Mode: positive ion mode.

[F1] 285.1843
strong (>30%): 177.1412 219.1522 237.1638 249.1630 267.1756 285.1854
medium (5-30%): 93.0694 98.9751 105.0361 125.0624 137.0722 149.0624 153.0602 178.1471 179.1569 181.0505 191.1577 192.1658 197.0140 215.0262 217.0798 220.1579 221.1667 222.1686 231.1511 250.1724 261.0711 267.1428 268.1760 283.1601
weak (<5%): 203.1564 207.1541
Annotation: Mass differences fit H2O to 267.1756, 2 H2O to 249.1630, CH2O2 + H2O to 221.1667. Retention time: 140 s.

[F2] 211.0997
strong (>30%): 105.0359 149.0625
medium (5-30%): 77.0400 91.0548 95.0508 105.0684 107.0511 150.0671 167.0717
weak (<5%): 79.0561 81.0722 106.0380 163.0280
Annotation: Candidate ion formulas, none certain: C8H19O4S+ (73% of fragment height). Retention time: 147 s.

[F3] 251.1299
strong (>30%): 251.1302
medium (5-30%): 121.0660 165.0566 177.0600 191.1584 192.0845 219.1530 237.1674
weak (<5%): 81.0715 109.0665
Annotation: Ion formula probably C14H19O4+. Possibly formed in the source. Retention time: 150 s.

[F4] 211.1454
strong (>30%): 105.0350 [C7H5O+ (C4H14N2O lost)] 149.0621 165.1410 193.1358 [C11H17N2O+ (H2O lost)]
medium (5-30%): 82.0532 95.0520 109.0743 151.1254 166.1421 194.1388 211.1463 [C11H19N2O2+ (precursor)]
weak (<5%): 77.0428 81.0480 98.0580 99.0440 [C5H7O2+ (C6H12N2 lost)] 106.0363 116.0715 [C5H10NO2+ (C6H9N lost)] 123.0891 147.0847 150.0656
Annotation: The ion is C11H19N2O2+. This scan alone may not settle the call. Retention time: 136 s.
Possible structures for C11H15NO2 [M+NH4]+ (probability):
0.07 2-(Dimethylamino)ethyl benzoate, CN(C)CCOC(=O)c1ccccc1
0.03 N,N-dimethyl-2-phenyl-1,3-dioxolan-2-amine, CN(C)C1(c2ccccc2)OCCO1
0.90 other

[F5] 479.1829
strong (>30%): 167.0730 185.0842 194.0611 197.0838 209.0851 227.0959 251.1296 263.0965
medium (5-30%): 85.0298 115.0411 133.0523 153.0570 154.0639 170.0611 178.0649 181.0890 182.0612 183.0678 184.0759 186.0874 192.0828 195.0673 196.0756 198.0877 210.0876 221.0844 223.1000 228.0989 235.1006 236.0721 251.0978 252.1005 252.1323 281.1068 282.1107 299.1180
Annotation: Low-mass fragments fit 85.0298 C4H5O2+. Retention time: 151 s.

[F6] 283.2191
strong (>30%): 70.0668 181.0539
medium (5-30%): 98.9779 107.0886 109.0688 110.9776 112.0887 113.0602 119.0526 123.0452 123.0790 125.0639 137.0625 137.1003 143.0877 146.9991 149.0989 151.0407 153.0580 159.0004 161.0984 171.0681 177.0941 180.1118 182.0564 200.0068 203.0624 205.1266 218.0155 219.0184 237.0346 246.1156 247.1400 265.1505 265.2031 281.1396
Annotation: Low-mass fragments fit 70.0668 C4H8N+. Retention time: 198 s.

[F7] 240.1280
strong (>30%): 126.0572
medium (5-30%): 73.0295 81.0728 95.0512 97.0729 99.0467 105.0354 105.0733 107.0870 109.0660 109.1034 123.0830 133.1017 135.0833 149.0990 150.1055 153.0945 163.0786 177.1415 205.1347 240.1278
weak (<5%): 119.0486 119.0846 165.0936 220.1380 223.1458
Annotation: Low-mass fragments fit 107.0870 C8H11+. Retention time: 169 s.

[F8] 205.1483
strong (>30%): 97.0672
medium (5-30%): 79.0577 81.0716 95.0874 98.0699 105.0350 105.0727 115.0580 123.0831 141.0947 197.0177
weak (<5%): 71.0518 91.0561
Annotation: No confident match or formula. Retention time: 189 s.

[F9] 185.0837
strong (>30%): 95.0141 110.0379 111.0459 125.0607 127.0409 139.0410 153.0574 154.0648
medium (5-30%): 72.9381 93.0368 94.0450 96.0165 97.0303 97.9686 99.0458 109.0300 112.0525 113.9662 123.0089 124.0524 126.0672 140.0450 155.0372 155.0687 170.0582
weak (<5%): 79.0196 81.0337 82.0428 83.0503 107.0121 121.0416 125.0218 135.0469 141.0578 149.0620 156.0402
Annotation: Mass differences fit CH4O to 153.0574, C2H6O to 139.0410. Low-mass fragments fit 111.0459 C6H7O2+, 99.0458 C5H7O2+, 97.0303 C5H5O2+. Retention time: 134 s.

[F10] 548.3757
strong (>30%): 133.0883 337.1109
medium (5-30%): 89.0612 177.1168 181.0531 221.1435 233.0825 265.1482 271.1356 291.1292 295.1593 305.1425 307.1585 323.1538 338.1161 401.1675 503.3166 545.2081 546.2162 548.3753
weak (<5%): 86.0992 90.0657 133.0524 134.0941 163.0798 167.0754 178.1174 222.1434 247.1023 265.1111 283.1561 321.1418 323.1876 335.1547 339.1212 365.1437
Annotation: Mass differences fit C2H7N to 503.3166. Low-mass fragments fit 89.0612 C4H9O2+. Retention time: 193 s.

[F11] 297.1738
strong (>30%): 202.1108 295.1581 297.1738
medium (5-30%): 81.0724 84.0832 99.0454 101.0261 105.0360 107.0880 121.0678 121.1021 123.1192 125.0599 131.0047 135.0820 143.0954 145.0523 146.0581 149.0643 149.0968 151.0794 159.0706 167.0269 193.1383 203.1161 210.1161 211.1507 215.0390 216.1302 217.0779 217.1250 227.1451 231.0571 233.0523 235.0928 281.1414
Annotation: Low-mass fragments fit 121.1021 C9H13+. Retention time: 184 s.

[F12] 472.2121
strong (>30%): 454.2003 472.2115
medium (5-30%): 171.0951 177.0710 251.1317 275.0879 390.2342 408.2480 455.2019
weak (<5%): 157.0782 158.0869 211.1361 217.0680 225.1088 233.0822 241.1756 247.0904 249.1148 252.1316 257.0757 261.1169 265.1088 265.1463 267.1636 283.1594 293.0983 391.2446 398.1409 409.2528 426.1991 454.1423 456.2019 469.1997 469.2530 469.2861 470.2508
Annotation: Mass differences fit H2O to 454.2003. Candidate ion formulas, none certain: C21H34N3O7S+ (81% of fragment height). Retention time: 195 s.

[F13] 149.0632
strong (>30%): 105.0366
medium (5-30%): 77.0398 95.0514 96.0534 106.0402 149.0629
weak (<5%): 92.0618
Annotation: Candidate ion formulas, none certain: C6H13O2S+ (53% of fragment height). Retention time: 196 s.

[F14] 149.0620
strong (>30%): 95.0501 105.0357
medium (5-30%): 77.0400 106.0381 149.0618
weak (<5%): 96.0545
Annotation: Candidate ion formulas, none certain: C6H13O2S+ (82% of fragment height). Retention time: 130 s.

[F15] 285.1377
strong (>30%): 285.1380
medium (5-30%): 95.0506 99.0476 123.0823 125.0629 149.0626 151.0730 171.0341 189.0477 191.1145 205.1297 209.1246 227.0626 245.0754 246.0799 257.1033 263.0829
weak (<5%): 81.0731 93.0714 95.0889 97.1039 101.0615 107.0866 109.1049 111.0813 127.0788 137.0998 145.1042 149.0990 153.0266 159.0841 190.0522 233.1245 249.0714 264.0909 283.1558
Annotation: Mass differences fit C6H8O6 to 109.1049. Low-mass fragments fit 123.0823 C8H11O+, 107.0866 C8H11+, 101.0615 C5H9O2+, 93.0714 C7H9+. Retention time: 206 s.

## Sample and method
Sample origin: Homo sapiens
Instrument: maXis
Study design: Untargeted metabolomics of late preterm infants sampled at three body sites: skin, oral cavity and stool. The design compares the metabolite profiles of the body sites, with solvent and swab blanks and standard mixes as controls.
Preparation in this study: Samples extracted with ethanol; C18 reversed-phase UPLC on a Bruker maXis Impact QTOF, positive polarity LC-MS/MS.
Method: C18 RP-UPLC maXis Impact positive mode
Material: oral cavity swab
Clinical group: healthy late preterm infant
Tags: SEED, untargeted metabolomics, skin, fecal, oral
